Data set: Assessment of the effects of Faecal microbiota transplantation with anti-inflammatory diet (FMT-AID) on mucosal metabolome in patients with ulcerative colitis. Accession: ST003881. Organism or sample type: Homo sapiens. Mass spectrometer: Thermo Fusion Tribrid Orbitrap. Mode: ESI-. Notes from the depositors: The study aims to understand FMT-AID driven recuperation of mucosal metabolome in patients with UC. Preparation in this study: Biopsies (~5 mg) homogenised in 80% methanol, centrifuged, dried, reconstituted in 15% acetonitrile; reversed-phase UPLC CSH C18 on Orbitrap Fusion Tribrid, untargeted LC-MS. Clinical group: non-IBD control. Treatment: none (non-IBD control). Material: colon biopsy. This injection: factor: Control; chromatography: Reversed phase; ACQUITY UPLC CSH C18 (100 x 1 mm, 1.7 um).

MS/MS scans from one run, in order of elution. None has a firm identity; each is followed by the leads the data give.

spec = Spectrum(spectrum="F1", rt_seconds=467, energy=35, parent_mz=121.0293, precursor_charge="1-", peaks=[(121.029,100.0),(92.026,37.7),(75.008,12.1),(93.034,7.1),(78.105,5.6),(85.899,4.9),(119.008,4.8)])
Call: Tentatively 4-hydroxybenzaldehyde, O=Cc1ccc(O)cc1 (C7H6O2, [M-H]-). Class: Organooxygen compounds. A better scan would help confirm this. Estimated probability 0.61.
Candidates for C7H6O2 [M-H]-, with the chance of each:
  4-hydroxybenzaldehyde, O=Cc1ccc(O)cc1, p=0.61
  3-Hydroxybenzaldehyde, O=Cc1cccc(O)c1, p=0.17
  none of these, p=0.22
Peaks:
  92.026 C6H4O-•
  93.034 C6H5O- loss of CO
  121.029 precursor

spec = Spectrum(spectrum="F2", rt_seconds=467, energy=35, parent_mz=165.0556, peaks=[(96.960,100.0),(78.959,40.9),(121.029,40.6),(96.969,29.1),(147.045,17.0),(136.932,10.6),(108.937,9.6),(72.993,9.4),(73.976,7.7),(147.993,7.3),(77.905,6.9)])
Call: The ion is C9H9O3-. Much of the strong signal is not assigned to this ion. The spectrum may be mixed.

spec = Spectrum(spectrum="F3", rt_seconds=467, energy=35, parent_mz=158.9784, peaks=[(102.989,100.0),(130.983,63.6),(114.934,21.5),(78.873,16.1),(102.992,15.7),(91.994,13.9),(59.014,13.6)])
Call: Probably not a sample metabolite as such: magnesium adduct ion, MgC4H2NO3Na-. Estimated probability 0.59. The spectrum may be mixed.

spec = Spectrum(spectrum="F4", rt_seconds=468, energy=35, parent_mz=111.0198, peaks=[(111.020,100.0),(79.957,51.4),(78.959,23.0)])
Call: Best ion formula, uncertain: C4H3N2O2-. A better scan would help confirm this.

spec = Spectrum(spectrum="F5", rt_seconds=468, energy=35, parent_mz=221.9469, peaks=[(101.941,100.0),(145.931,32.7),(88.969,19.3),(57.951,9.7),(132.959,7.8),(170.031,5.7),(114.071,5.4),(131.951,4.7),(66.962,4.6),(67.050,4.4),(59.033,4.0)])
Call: Likely inorganic or metal-containing ion. Estimated probability 0.80.

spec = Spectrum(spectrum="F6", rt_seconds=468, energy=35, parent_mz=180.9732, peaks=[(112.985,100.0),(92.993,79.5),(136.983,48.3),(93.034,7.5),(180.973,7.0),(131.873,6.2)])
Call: Likely Trifluoroacetic acid, O=C(O)C(F)(F)F (C2HF3O2, [M-H+HCOONa]-). This ion alone may not settle the call. Estimated probability 0.70. The spectrum may be mixed.
Peaks:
  112.985 C2F3O2- loss of CHNaO2
  136.983 C2HF3NaO2- loss of CO2
  180.973 precursor

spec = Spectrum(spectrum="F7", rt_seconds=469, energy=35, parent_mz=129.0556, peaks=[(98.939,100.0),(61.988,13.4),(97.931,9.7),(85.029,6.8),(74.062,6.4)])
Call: Best ion formula, uncertain: C6H9O3-. Possibly formed in the source. Much of the strong signal is not assigned to this ion.

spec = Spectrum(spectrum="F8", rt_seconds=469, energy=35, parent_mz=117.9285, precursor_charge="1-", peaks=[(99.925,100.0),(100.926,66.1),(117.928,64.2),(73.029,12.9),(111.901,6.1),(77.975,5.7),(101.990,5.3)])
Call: Likely inorganic or metal-containing ion. Estimated probability 0.80.

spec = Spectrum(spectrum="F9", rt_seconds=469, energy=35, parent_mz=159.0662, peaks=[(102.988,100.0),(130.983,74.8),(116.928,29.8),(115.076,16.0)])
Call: Best ion formula, uncertain: C7H11O4-. Much of the strong signal is not assigned to this ion. The spectrum may be mixed.

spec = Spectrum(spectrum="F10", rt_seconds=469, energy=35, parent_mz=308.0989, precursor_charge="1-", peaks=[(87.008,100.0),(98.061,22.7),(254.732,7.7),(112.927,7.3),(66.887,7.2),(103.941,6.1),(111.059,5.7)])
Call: Tentatively N-acetylneuraminate, CC(=O)NC1C(O)CC(O)(C(=O)O)OC1C(O)C(O)CO (C11H19NO9, [M-H]-). Class: Organooxygen compounds. Estimated probability 0.53.
Candidates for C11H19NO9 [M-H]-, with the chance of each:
  N-acetylneuraminate, CC(=O)NC1C(O)CC(O)(C(=O)O)OC1C(O)C(O)CO, p=0.53
  Aceneuramic acid, CC(=O)NC(C(O)CC(=O)C(=O)O)C(O)C(O)C(O)CO, p=0.08
  CC(=O)NC(C(O)C(O)CO)C1OC(O)(C(=O)O)CC1O, p=0.08
  none of these, p=0.31
Peaks:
  87.008 C3H3O3-
  98.061 C5H8NO-

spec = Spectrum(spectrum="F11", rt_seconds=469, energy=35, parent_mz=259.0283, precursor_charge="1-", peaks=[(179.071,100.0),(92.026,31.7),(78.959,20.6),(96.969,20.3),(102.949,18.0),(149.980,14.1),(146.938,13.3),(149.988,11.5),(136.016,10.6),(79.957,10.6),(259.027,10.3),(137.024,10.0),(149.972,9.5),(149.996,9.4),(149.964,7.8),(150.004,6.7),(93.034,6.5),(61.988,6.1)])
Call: Tentatively propyl 4-hydroxybenzoate sulfate, CCCOC(=O)c1ccc(OS(=O)(=O)O)cc1 or a related isomer (C10H12O6S, [M-H]-). Estimated probability 0.52.
Candidates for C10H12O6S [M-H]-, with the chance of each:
  propyl 4-hydroxybenzoate sulfate, CCCOC(=O)c1ccc(OS(=O)(=O)O)cc1, p=0.35
  CC(C)OC(=O)c1ccc(OS(=O)(=O)O)cc1 (in silico), p=0.03
  none of these, p=0.62
Peaks:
  92.026 C6H4O-•
  93.034 C6H5O- loss of C4H6O5S
  136.016 C7H4O3-•
  137.024 C7H5O3- loss of C3H6O3S
  179.071 C10H11O3- loss of SO3
  259.027 precursor

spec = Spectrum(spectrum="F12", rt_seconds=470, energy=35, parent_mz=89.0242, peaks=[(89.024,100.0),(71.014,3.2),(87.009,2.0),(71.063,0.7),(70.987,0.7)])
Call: Likely formula C3H6O3 ([M-H]-, ion C3H5O3-).

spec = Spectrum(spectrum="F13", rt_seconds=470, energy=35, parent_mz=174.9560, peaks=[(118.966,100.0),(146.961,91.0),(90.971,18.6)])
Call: Probably not a sample metabolite as such: calcium adduct ion, CaC3H3O6-. Estimated probability 0.89.

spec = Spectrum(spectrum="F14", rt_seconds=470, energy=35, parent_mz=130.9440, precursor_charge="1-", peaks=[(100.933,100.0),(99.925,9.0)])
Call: Likely inorganic or metal-containing ion. Estimated probability 0.80.

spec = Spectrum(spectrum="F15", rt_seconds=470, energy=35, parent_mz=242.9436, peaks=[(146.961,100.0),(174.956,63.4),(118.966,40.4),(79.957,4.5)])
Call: Likely inorganic or metal-containing ion. A better scan would help confirm this. Estimated probability 0.78.

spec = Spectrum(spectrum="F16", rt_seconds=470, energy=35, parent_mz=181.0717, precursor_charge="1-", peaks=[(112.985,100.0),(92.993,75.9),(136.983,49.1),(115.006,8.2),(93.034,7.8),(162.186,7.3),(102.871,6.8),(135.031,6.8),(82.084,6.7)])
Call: Best ion formula, uncertain: C6H13O6-. Much of the strong signal is not assigned to this ion.

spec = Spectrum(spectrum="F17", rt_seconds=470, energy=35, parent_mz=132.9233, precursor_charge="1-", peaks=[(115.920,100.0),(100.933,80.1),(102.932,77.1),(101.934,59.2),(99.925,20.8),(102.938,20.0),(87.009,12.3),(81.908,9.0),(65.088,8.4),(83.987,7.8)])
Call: Likely inorganic or metal-containing ion. Estimated probability 0.80.

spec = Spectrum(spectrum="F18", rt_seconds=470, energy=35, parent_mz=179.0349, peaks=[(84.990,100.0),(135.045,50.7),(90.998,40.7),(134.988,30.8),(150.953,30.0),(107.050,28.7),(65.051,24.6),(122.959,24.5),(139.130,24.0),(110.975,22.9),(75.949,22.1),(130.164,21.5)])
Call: Likely formula C9H8O4 ([M-H]-, ion C9H7O4-). Much of the strong signal is not assigned to this ion.

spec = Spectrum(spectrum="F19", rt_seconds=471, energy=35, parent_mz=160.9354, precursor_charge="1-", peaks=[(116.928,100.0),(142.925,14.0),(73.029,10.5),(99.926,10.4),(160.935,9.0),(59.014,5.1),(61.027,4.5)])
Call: Likely inorganic or metal-containing ion. Estimated probability 0.80.

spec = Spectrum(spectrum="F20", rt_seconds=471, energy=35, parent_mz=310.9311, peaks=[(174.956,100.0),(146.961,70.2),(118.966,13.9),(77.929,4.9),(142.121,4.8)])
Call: Likely inorganic or metal-containing ion. Estimated probability 0.80.

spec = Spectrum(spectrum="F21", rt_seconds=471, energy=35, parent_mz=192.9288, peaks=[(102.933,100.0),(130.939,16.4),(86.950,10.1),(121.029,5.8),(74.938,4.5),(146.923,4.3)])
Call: Likely inorganic or metal-containing ion. Estimated probability 0.80.

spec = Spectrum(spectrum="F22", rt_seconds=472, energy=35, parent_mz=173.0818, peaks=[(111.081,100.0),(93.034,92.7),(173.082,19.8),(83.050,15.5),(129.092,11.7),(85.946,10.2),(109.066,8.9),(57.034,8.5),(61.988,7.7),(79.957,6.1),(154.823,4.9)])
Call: Likely Suberic acid, O=C(O)CCCCCCC(=O)O (C8H14O4, [M-H]-). Class: Fatty Acyls. Estimated probability 0.79.
Candidates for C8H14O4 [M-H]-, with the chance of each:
  Suberic acid, O=C(O)CCCCCCC(=O)O, p=0.79
  none of these, p=0.21
Peaks:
  57.034 C3H5O- loss of C5H8O3
  83.050 C5H7O- loss of C3H6O3
  93.034 C6H5O- loss of C2H8O3
  109.066 C7H9O- loss of CH2O2 + H2O
  111.081 C7H11O- loss of CH2O3
  129.092 C7H13O2- loss of CO2
  173.082 precursor

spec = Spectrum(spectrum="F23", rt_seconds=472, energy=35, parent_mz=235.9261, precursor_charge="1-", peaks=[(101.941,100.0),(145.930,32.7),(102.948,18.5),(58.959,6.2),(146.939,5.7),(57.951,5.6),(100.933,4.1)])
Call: Likely inorganic or metal-containing ion. Estimated probability 0.80.

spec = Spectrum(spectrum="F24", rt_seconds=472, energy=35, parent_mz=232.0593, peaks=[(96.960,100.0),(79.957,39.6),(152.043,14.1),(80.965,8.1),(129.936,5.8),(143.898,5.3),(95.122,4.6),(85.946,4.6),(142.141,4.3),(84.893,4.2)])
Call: Likely inorganic or metal-containing ion. Estimated probability 0.80.

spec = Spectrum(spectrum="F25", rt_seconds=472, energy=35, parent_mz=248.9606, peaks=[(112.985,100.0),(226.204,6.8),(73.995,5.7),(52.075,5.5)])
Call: Likely inorganic or metal-containing ion. A better scan would help confirm this. Estimated probability 0.78.
